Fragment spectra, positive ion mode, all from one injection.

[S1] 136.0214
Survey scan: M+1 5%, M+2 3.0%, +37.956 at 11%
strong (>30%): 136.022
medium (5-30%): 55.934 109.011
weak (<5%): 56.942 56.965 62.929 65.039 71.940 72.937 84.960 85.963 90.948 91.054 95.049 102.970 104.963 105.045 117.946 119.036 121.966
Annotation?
Ion formula C7H6NS+; adduct and structure open. Retention 2.9 min. Collision energy 60.

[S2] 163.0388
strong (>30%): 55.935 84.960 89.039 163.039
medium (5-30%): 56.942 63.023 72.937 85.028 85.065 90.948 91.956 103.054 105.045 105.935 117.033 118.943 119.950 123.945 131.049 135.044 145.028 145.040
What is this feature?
Ion formula probably C9H7O3+. Some main peaks are unassigned, so the spectrum may be mixed. The spectrum may be mixed. Retention 3.0 min. Collision energy 60.

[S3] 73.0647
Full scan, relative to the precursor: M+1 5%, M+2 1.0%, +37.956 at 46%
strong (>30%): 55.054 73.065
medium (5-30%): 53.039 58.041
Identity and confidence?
Ion C4H9O+, likely [M+H]+ of C4H8O; structure open. Likely class: Organooxygen compounds. Retention 3.0 min. Collision energy 60.
Assigned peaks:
- 55.054 C4H7+ (loss of H2O)
- 73.065 precursor
Chance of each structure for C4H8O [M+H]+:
- 30% Butanone, CCC(C)=O
- 11% 2-methylpropanal, CC(C)C=O
- 59% none of these

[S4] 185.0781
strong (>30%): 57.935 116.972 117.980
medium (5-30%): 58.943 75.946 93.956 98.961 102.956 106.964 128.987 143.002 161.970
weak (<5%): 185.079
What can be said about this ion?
Ion formula probably C7H14NaO4+. The call may need more than this one scan. Some main peaks are unassigned, so the spectrum may be mixed. The spectrum may be mixed. Retention 3.0 min. Collision energy 60.

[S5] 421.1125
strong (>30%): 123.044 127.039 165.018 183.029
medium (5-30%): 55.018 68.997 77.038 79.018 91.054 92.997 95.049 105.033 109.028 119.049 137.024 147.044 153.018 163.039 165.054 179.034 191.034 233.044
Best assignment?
Ion C20H21O10+, likely [M+H]+ of C20H20O10; structure open. The spectrum may be mixed. Retention 3.0 min. Collision energy 60.
Assigned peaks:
- 55.018 C3H3O+
- 68.997 C3HO2+
- 77.038 C6H5+
- 79.018 C5H3O+
- 91.054 C7H7+
- 95.049 C6H7O+
- 105.033 C7H5O+
- 109.028 C6H5O2+
- 119.049 C8H7O+
- 123.044 C7H7O2+
- 127.039 C6H7O3+
- 137.024 C7H5O3+
- 147.044 C9H7O2+
- 153.018 C7H5O4+
- 163.039 C9H7O3+
- 165.018 C8H5O4+
- 165.054 C9H9O3+
- 179.034 C9H7O4+
- 183.029 C8H7O5+
- 191.034 C10H7O4+
- 233.044 C12H9O5+

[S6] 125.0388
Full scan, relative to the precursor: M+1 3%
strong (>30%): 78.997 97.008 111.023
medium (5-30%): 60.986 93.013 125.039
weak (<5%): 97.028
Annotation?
Likely aluminium adduct ion: AlC2H10O4+. Retention 3.0 min. Collision energy 60.

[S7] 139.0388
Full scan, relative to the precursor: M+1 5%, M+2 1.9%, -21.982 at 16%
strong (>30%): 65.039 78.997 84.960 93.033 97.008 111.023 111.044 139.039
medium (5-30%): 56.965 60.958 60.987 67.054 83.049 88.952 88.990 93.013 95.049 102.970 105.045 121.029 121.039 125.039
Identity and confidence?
Ion formula probably C7H7O3+. Possibly formed in the source. Retention 3.1 min. Collision energy 60.
Assigned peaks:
- 65.039 C5H5+ (loss of C2H2O3)
- 67.054 C5H7+ (loss of C2O3)
- 83.049 C5H7O+ (loss of C2O2)
- 93.033 C6H5O+ (loss of CH2O2)
- 95.049 C6H7O+ (loss of CO2)
- 111.044 C6H7O2+ (loss of CO)
- 121.029 C7H5O2+ (loss of H2O)
- 139.039 precursor

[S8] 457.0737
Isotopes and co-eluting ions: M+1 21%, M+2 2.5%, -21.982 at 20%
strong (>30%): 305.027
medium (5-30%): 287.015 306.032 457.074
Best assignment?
Ion formula probably C20H18NaO11+. Retention 3.1 min. Collision energy 60.
Assigned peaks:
- 305.027 C12H10NaO8+
- 457.074 precursor

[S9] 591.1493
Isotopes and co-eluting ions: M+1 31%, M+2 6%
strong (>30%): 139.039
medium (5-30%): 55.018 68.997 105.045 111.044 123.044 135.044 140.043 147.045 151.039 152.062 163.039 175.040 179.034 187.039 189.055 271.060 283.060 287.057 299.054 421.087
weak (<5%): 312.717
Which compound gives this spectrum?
Ion C31H27O12+, likely [M+H]+ of C31H26O12; structure open. Retention 3.1 min. Collision energy 60.
Assigned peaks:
- 55.018 C3H3O+
- 68.997 C3HO2+
- 111.044 C6H7O2+
- 123.044 C7H7O2+
- 135.044 C8H7O2+
- 139.039 C7H7O3+
- 147.045 C9H7O2+
- 151.039 C8H7O3+
- 163.039 C9H7O3+
- 179.034 C9H7O4+
- 187.039 C11H7O3+
- 189.055 C11H9O3+
- 271.060 C15H11O5+
- 283.060 C16H11O5+
- 299.054 C16H11O6+

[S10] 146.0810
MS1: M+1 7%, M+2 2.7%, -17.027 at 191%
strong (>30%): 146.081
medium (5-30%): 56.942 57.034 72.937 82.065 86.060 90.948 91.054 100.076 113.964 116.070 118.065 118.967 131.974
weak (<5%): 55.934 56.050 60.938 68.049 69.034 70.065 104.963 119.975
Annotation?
Ion formula probably C6H12NO3+. Retention 3.1 min. Collision energy 60.

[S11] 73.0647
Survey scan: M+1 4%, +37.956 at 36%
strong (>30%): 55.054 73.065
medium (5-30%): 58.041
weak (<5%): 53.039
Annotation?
Ion C4H9O+, likely [M+H]+ of C4H8O; structure open. Likely class: Organooxygen compounds. Retention 3.1 min. Collision energy 60.
Assigned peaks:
- 55.054 C4H7+ (loss of H2O)
- 73.065 precursor
Chance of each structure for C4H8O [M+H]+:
- 30% Butanone, CCC(C)=O
- 11% 2-methylpropanal, CC(C)C=O
- 59% none of these

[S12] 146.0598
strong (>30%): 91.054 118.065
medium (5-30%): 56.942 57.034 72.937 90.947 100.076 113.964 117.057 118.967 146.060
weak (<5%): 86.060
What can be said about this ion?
Neutral losses: CO to 118.065. Low-mass fragments fit 118.065 C8H8N+, 91.054 C7H7+. Commonly read as 91.054 (benzyl or tropylium), though other structures fit. The spectrum may be mixed. Retention 3.1 min. Collision energy 60.

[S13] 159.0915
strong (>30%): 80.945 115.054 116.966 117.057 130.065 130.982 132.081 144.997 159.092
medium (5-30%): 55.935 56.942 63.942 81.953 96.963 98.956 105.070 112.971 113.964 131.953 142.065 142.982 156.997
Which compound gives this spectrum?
Ion formula probably C10H11N2+. The spectrum may be mixed. Retention 3.1 min. Collision energy 60.

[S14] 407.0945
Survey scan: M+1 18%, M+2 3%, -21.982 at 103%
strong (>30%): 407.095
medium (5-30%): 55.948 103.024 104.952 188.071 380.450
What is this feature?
Ion formula probably C17H20NaO10+. Another ion of the same compound would help confirm this. Retention 3.2 min. Collision energy 60.

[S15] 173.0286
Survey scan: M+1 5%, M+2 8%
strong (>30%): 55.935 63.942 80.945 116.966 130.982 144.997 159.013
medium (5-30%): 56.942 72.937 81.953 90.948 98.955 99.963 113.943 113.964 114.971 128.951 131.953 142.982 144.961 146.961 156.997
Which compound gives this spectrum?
Reads as inorganic or metal-containing ion. Retention 3.2 min. Collision energy 60.

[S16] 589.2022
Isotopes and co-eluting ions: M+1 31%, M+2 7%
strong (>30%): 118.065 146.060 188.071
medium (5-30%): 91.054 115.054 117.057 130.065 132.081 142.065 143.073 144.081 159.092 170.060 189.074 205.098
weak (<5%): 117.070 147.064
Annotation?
Low-mass fragments fit 159.092 C10H11N2+, 144.081 C10H10N+, 142.065 C10H8N+, 132.081 C9H10N+, 130.065 C9H8N+, 118.065 C8H8N+, 115.054 C9H7+, 91.054 C7H7+. Commonly read as 91.054 (benzyl or tropylium), though other structures fit. Retention 3.2 min. Collision energy 60.

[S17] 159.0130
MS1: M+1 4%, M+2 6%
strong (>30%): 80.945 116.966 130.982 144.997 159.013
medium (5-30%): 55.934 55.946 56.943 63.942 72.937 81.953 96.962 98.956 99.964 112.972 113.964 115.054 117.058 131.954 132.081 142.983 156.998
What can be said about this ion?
Reads as inorganic or metal-containing ion. Retention 3.2 min. Collision energy 60.

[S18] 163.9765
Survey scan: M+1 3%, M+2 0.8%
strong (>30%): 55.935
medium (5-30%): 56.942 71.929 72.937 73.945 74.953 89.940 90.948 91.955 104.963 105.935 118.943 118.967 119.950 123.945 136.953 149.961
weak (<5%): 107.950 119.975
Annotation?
Reads as inorganic or metal-containing ion. Retention 3.2 min. Collision energy 60.

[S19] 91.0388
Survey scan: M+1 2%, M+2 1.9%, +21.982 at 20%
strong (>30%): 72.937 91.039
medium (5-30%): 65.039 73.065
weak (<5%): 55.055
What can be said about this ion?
Ion formula C3H7O3+; adduct and structure open. A better scan would help confirm this. Retention 3.2 min. Collision energy 60.

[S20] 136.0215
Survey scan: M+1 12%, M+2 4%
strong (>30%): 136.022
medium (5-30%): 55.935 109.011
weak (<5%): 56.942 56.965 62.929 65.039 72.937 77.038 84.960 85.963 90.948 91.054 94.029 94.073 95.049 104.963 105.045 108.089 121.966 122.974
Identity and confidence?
Ion formula C7H6NS+; adduct and structure open. Retention 3.3 min. Collision energy 60.

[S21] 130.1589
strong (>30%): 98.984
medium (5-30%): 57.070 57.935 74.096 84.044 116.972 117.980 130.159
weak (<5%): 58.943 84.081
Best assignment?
Ion formula C8H20N+; adduct and structure open. Some main peaks are unassigned, so the spectrum may be mixed. The spectrum may be mixed. Retention 3.3 min. Collision energy 60.

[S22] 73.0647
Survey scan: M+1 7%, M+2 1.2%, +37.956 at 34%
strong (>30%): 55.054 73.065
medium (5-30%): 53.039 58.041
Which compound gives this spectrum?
Ion C4H9O+, likely [M+H]+ of C4H8O; structure open. Likely class: Organooxygen compounds. Retention 3.3 min. Collision energy 60.
Assigned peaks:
- 55.054 C4H7+ (loss of H2O)
- 73.065 precursor
Chance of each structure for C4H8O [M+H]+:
- 30% Butanone, CCC(C)=O
- 11% 2-methylpropanal, CC(C)C=O
- 59% none of these

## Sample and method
Source: Quercus ilex
Instrument: Thermo Q Exactive Orbitrap
Study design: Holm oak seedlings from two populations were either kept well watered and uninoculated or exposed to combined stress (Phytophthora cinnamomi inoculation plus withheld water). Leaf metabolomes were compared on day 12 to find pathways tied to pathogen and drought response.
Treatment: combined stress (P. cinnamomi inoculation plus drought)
Time: day 12
Method: positive mode
Material: leaf
Sample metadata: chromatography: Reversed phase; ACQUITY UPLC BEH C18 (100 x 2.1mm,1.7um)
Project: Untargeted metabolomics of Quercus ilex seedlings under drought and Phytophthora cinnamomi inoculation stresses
